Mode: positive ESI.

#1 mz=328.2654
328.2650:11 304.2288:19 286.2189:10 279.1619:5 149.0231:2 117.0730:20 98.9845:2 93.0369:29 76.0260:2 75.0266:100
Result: Tentative formulas, best first: C19H38NOS+ (score 0.21, explains 56%). Retention time: 13.1 min.

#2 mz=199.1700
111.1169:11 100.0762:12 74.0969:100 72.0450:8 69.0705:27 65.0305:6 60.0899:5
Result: Ion formula probably C12H23O2+. This scan alone may not settle the call. Much of the strong signal is not assigned to this ion. Retention time: 13.1 min.

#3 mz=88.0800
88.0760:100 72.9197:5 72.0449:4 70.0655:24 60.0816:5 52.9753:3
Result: No annotation. Retention time: 13.1 min.

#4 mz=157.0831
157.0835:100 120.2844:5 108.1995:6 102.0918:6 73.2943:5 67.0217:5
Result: The ion is C6H14NaO3+. Another ion of the same compound would help confirm this. Retention time: 13.2 min.

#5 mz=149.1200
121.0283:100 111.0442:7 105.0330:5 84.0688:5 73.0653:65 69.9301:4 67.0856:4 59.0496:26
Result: Unknown. Retention time: 13.2 min.

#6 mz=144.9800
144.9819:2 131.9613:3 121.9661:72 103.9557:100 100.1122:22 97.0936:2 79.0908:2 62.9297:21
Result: Reads as inorganic or metal-containing ion. Confidence 0.80. Retention time: 13.2 min.

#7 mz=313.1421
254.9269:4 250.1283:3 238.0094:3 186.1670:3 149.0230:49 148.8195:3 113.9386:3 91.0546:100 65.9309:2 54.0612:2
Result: Tentatively Benzyl butyl phthalate, CCCCOC(=O)c1ccccc1C(=O)OCc1ccccc1 or a related isomer (C19H20O4, [M+H]+). Class: Benzene and substituted derivatives. Confidence 0.53. Retention time: 13.2 min.
Candidates for C19H20O4 [M+H]+, with the chance of each: 53% Benzyl butyl phthalate, CCCCOC(=O)c1ccccc1C(=O)OCc1ccccc1; 47% other

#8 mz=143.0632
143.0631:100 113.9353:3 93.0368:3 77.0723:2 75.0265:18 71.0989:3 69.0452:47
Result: C6H11N2S+; most likely C6H10N2S as [M+H]+. No structure assigned. Class: Azoles. Confidence 0.87. Retention time: 13.2 min.
Candidates for C6H10N2S [M+H]+, with the chance of each: 48% 3-imidazol-1-ylpropane-1-thiol, SCCCn1ccnc1; 3% 1-imidazol-1-ylpropane-2-thiol, CC(S)Cn1ccnc1; 49% other

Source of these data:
The study covers: Bacteria, Fungi
Instrument: Q Exactive Plus
Preparation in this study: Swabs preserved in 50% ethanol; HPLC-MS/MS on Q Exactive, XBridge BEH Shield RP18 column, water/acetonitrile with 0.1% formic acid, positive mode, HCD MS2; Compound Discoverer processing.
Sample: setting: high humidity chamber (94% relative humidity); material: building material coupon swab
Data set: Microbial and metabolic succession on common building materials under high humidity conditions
Keywords: metabolomics, built environment
